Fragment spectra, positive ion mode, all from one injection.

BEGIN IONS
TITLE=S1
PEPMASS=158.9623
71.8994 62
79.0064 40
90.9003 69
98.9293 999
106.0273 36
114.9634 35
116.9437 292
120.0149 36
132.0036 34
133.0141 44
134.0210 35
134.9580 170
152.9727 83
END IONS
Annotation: Likely inorganic or metal-containing ion. (p = 0.80). tR 5 s.

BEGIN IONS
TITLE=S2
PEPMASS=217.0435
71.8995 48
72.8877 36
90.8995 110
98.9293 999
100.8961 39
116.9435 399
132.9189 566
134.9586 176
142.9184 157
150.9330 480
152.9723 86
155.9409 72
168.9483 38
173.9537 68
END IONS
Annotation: Likely inorganic or metal-containing ion. (p = 0.80). tR 11 s.

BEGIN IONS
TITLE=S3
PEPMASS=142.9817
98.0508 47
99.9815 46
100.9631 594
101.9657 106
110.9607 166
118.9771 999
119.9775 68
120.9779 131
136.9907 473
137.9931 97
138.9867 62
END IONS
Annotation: Likely inorganic or metal-containing ion. (p = 0.80). tR 13 s.

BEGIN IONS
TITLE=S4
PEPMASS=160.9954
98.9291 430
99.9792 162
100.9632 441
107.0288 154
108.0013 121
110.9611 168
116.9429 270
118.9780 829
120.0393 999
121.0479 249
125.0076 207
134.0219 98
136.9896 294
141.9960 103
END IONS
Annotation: Likely inorganic or metal-containing ion. A better scan would help confirm this. (p = 0.52). tR 22 s.

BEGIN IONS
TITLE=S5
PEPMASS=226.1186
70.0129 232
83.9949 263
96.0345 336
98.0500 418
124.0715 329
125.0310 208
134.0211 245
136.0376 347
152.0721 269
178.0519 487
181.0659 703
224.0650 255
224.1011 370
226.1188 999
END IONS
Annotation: Ion formula probably C10H16N3O3+. Some main peaks are unassigned, so the spectrum may be mixed. tR 35 s.

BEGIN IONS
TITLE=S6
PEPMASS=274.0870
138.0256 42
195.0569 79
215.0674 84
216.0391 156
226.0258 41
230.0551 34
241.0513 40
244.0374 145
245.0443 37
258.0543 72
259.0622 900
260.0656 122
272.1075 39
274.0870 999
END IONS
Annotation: Candidate ion formulas, none certain: C10H16N3O4S+ 0.13. tR 40 s.

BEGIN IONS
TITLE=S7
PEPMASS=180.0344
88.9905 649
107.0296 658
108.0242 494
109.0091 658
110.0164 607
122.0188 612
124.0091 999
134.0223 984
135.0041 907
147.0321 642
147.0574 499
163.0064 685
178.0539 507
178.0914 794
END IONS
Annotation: Neutral losses: NH3 to 163.0064. tR 56 s.

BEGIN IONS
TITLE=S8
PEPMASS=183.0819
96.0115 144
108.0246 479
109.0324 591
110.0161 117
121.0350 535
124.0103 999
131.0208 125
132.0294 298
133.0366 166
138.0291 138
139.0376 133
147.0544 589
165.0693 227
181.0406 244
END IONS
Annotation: Not annotated. tR 59 s.

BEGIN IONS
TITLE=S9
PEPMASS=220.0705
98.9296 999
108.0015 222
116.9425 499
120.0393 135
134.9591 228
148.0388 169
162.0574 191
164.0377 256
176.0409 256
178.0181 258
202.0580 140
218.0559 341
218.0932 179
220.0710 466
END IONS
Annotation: C10H10N3O3+; most likely C10H9N3O3 as [M+H]+. No structure assigned. Some main peaks are unassigned, so the spectrum may be mixed. tR 66 s.

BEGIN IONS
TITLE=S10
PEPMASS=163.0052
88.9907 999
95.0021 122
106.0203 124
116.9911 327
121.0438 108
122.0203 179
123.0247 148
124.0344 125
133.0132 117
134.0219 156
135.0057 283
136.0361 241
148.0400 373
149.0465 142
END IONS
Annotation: Likely metal adduct ion. (p = 0.54). tR 72 s.

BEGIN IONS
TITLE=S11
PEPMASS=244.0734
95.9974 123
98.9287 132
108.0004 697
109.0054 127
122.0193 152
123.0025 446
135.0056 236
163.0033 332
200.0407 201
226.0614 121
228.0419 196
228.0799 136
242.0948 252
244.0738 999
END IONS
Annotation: Neutral losses: H2O to 226.0614. tR 82 s.

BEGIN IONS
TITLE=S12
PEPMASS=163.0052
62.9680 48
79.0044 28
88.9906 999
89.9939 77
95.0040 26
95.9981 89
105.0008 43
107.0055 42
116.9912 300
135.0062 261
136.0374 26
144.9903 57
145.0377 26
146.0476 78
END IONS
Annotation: Likely metal adduct ion. (p = 0.52). tR 112 s.

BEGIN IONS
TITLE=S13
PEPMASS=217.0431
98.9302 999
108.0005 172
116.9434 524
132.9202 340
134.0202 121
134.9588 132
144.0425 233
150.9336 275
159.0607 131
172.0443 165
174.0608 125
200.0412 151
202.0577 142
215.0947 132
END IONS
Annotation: Likely inorganic or metal-containing ion. A better scan would help confirm this. (p = 0.74). tR 127 s.

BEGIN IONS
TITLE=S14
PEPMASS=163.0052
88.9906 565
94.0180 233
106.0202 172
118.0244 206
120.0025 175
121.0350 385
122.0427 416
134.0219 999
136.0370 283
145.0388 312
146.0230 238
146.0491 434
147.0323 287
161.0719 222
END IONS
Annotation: Probably not a sample metabolite as such: magnesium adduct ion, MgC5H5N3S+. (p = 0.50). tR 151 s.

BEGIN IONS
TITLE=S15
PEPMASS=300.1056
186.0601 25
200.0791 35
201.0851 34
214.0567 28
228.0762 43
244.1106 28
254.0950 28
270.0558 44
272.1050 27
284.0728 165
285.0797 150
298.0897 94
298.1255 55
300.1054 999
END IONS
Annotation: Unassigned. tR 154 s.

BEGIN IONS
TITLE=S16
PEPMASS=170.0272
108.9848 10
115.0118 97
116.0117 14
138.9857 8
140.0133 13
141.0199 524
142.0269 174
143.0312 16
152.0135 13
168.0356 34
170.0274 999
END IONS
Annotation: Probably not a sample metabolite as such: calcium adduct ion, CaC9H8N+. (p = 0.57). tR 157 s.

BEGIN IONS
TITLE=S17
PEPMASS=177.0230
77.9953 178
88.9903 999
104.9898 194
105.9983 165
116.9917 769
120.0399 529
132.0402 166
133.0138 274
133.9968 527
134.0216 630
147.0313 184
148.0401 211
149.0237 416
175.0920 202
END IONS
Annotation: Probably not a sample metabolite as such: calcium adduct ion, CaC5H12NOCl+. (p = 0.59). tR 158 s.

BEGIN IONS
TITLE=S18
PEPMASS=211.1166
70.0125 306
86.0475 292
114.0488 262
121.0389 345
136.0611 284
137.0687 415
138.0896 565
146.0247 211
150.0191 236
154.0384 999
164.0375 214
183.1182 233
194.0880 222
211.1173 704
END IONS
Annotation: Unknown. tR 159 s.

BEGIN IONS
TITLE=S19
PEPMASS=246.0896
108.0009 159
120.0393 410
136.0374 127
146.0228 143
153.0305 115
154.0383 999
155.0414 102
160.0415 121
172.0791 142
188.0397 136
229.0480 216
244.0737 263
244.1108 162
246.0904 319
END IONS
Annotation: Candidate ion formulas, none certain: C12H12N3O3+ 0.14. tR 168 s.

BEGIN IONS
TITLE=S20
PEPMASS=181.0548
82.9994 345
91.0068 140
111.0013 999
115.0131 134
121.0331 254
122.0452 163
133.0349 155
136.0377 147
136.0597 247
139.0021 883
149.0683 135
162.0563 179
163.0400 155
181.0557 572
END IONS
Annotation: Ion formula probably C7H9N4S+. Some main peaks are unassigned, so the spectrum may be mixed. tR 183 s.

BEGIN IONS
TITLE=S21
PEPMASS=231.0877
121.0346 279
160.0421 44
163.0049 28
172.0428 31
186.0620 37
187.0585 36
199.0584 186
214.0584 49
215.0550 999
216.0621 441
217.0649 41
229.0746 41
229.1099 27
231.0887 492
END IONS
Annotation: Candidate ion formulas, none certain: C10H15O6+ 0.13. tR 186 s.

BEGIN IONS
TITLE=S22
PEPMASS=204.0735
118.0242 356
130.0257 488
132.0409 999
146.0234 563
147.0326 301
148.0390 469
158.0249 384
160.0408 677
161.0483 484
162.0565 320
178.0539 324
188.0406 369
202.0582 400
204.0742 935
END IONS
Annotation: Probably not a sample metabolite as such: calcium adduct ion, CaC7H18NOS+. (p = 0.52). tR 189 s.

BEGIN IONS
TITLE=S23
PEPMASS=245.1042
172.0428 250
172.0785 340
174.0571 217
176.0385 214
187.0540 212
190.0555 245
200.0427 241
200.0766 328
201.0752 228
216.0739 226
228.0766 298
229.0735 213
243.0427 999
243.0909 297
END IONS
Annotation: Neutral losses: NH3 to 228.0766. tR 199 s.

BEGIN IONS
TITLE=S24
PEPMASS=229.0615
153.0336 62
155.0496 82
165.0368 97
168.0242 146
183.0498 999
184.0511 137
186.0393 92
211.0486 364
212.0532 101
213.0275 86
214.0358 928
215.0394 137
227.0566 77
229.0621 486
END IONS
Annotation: C12H9N2O3+; most likely C12H8N2O3 as [M+H]+. No structure assigned. tR 200 s.

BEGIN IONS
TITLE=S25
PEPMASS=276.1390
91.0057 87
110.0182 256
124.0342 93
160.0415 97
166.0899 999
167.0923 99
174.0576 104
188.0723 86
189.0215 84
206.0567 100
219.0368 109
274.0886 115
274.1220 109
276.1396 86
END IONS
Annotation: Candidate ion formulas, none certain: C11H22N3O3S+ 0.14. tR 251 s.

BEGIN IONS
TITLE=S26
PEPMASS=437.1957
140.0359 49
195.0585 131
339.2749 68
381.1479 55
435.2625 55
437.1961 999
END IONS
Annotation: Ion formula probably C24H30NaO6+. A better scan would help confirm this. tR 325 s.

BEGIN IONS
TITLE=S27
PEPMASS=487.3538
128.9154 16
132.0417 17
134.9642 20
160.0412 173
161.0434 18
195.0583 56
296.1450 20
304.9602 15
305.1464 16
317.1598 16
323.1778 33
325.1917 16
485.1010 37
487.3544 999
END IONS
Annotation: Candidate ion formulas, none certain: C25H53NaO5P+ 0.45. tR 344 s.

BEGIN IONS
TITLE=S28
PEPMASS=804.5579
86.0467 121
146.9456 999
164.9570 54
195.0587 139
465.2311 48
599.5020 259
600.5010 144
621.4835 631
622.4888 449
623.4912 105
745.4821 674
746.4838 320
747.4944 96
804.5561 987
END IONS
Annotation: Ion formula probably C44H80NNaO8P+. Likely class: Glycerophospholipids. (p = 0.82). tR 377 s.
Peak assignments: 146.9456 = CHNaO5P+ | 164.9570 = CH3NaO6P+ | 600.5010 = C38H66NO4+ | 745.4821 = C41H71NaO8P+ (C3H9N lost) | 747.4944 = C41H73NaO8P+ (C3H7N lost) | 804.5561 = C44H80NNaO8P+ precursor

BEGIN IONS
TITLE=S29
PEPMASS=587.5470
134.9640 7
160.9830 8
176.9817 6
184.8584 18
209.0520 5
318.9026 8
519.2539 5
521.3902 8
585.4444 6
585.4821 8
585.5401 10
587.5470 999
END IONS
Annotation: Likely inorganic or metal-containing ion. A better scan would help confirm this. (p = 0.78). tR 423 s.

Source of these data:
Sample origin: Pseudomonas fluorescens
Acquired on: impact HD
Preparation in this study: Extraction with 50% methanol-water; UPLC with Kinetex 1.7 um C18 column (50x2.1 mm); Bruker Maxis Impact Q-TOF, ESI positive mode, MS/MS.
Material: ground coffee culture extract
Time: day 1
Extract: 50% methanol in water
Dataset: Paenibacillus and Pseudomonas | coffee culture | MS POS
Keywords: Coffee, Microbial culture
